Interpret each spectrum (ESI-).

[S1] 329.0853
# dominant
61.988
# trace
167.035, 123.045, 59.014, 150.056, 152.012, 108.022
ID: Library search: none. No confident formula. Fragments with one fitting formula: 123.045 C7H7O2-. Energy setting: 27.5.

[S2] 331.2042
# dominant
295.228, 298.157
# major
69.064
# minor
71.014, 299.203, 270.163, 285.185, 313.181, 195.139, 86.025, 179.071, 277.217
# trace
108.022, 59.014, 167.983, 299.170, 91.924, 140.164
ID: Tentative composition C18H32ClO3-. Energy setting: 27.5.

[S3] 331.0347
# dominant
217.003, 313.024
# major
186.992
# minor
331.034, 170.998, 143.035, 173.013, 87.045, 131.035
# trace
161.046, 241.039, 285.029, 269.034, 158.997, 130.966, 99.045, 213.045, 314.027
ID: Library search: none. No confident formula. Neutral losses: H2O to 313.024. Fragments with one fitting formula: 161.046 C6H9O5-, 131.035 C5H7O4-, 99.045 C5H7O2-, 87.045 C4H7O2-. Energy setting: 27.5.

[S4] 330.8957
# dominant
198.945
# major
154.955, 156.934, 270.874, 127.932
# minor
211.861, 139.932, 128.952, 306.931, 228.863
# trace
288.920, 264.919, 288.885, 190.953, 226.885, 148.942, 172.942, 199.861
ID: Likely inorganic or metal-containing ion. Confidence 0.65. Energy setting: 27.5.

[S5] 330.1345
# dominant
287.128 [C17H19O4- loss of HNCO], 201.113, 171.103 [C9H15O3- loss of C9H5NO2]
# major
202.117, 121.029 [C7H5O2-], 172.106, 272.106 [C16H16O4-•]
# minor
178.979, 248.942, 150.196
ID: Tentative composition C18H20NO5-. Confidence 0.73. Energy setting: 27.5.

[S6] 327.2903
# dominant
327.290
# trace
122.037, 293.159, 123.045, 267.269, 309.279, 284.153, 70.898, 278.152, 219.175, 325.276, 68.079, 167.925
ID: Ion formula C20H39O3-; adduct and structure open. Energy setting: 27.5.

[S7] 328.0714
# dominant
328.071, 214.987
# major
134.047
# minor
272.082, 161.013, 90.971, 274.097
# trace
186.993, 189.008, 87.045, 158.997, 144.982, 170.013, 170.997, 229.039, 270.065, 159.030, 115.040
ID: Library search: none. No confident formula. Fragments with one fitting formula: 134.047 C5H4N5-, 115.040 C5H7O3-, 87.045 C4H7O2-. Commonly read as 134.047 (deprotonated adenine), though other structures fit. Energy setting: 27.5.

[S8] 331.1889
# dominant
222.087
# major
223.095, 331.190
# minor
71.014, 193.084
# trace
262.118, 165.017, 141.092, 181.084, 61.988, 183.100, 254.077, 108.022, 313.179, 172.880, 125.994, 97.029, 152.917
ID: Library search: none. No confident formula. Fragments with one fitting formula: 71.014 C3H3O2-. Energy setting: 27.5.

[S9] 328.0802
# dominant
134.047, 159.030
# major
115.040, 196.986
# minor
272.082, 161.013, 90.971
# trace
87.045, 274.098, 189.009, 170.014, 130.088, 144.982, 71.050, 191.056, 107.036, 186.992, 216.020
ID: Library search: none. No confident formula. Fragments with one fitting formula: 159.030 C6H7O5-, 134.047 C5H4N5-, 115.040 C5H7O3-, 87.045 C4H7O2-. Commonly read as 134.047 (deprotonated adenine), though other structures fit. Energy setting: 27.5.

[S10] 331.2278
# dominant
299.202 [C20H27O2- loss of CH4O]
# minor
331.227 [C21H31O3- (precursor)], 300.205
ID: Likely formula C21H32O3 ([M-H]-, ion C21H31O3-). Confidence 0.88. Energy setting: 27.5.

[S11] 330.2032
# dominant
130.087 [C6H12NO2-], 330.203 [C15H28N3O5- (precursor)]
# major
199.181 [C11H23N2O- loss of C4H5NO4]
# minor
256.203 [C13H26N3O2- loss of C2H2O3], 300.193 [C14H26N3O4- loss of CH2O], 73.041 [C2H5N2O-], 199.109 [C9H15N2O3- loss of C6H13NO2], 169.098 [C8H13N2O2- loss of C7H15NO3]
# trace
140.072 [C7H10NO2- loss of C8H18N2O3], 167.035 [C8H7O4- loss of C7H21N3O], 168.038, 141.103 [C7H13N2O- loss of C8H15NO4], 108.022, 182.155 [C11H20NO- loss of C4H8N2O4], 59.014, 82.066, 243.172, 143.119
ID: Tentatively Ser-Leu-Ile, CCC(C)C(NC(=O)C(CC(C)C)NC(=O)C(N)CO)C(=O)O or a related isomer (C15H29N3O5, [M-H]-). Likely class: Carboxylic acids and derivatives. Confidence 0.51. Energy setting: 27.5.
Structure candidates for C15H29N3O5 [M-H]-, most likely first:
- Ser-Leu-Leu, CC(C)CC(NC(=O)C(CC(C)C)NC(=O)C(N)CO)C(=O)O, p=0.06
- Ser-Ile-Leu, CCC(C)C(NC(=O)C(N)CO)C(=O)NC(CC(C)C)C(=O)O, p=0.05
- Ser-Ile-Ile, CCC(C)C(NC(=O)C(NC(=O)C(N)CO)C(C)CC)C(=O)O, p=0.04
- Ser-Leu-Ile, CCC(C)C(NC(=O)C(CC(C)C)NC(=O)C(N)CO)C(=O)O, p=0.04
- not listed, p=0.81

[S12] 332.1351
# dominant
59.014 [C2H3O2-]
# major
170.028, 136.040 [C7H6NO2- loss of C7H16O6], 73.012, 71.014 [C3H3O2-], 152.072 [C8H10NO2- loss of C6H12O6]
# minor
122.062 [C7H8NO-], 101.025 [C4H5O3-], 289.120, 117.002, 73.030 [C3H5O2-], 74.025 [C2H4NO2-], 89.024 [C3H5O3-], 113.024 [C5H5O3-], 85.029 [C4H5O2-], 150.990, 245.049, 87.009 [C3H3O3-]
ID: Tentative composition C14H22NO8-. Confidence 0.88. Energy setting: 27.5.

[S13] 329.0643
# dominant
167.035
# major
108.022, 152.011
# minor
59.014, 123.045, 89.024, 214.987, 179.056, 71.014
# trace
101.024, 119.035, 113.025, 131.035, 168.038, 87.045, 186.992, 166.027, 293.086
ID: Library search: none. Formula candidates: C10H18O10P- (85% of fragment height). If C10H18O10P-: main product ions: 179.056 C6H11O6-, 167.035 C8H7O4-, 131.035 C5H7O4-, 123.045 C7H7O2-, 119.035 C4H7O4-, 113.025 C5H5O3-, 101.024 C4H5O3-, 89.024 C3H5O3-, 71.014 C3H3O2-, 59.014 C2H3O2-. Energy setting: 27.5.

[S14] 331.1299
# dominant
255.114 [C15H15N2O2- loss of C2H4O3]
# minor
59.014 [C2H3O2-], 289.202
# trace
240.090, 256.118, 212.107 [C14H14NO- loss of C3H5NO4], 71.014 [C3H3O2-], 69.094, 226.074, 134.061 [C8H8NO- loss of C9H11NO4], 239.082 [C14H11N2O2- loss of C3H8O3], 101.024 [C4H5O3-], 89.024, 85.029, 73.029, 108.022, 161.046, 69.090
ID: Tentative composition C17H19N2O5-. Confidence 0.66. Energy setting: 27.5.

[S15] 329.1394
# dominant
329.139 [C19H21O5- (precursor)], 160.053 [C10H8O2-•]
# major
175.076 [C11H11O2- loss of C8H10O3], 159.045 [C10H7O2- loss of C9H14O3], 178.063 [C10H10O3-•], 161.061 [C10H9O2- loss of C9H12O3]
# minor
192.079 [C11H12O3-•], 158.037 [C10H6O2-•], 121.029 [C7H5O2-], 173.061 [C11H9O2- loss of C8H12O3]
# trace
177.056 [C10H9O3- loss of C9H12O2], 147.045 [C9H7O2- loss of C10H14O3], 193.087 [C11H13O3- loss of C8H8O2], 150.032, 269.139, 164.048, 163.040 [C9H7O3- loss of C10H14O2], 122.037
ID: Tentatively Imperanene, COc1cc(C=CC(CO)Cc2ccc(O)c(OC)c2)ccc1O or a related isomer (C19H22O5, [M-H]-). Confidence 0.51. Energy setting: 27.5.
Structure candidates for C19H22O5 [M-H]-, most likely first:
- Imperanene, COc1cc(C=CC(CO)Cc2ccc(O)c(OC)c2)ccc1O, p=0.35
- not listed, p=0.65

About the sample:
Study organism: Stemona japonica
Instrument: Q Exactive
Study: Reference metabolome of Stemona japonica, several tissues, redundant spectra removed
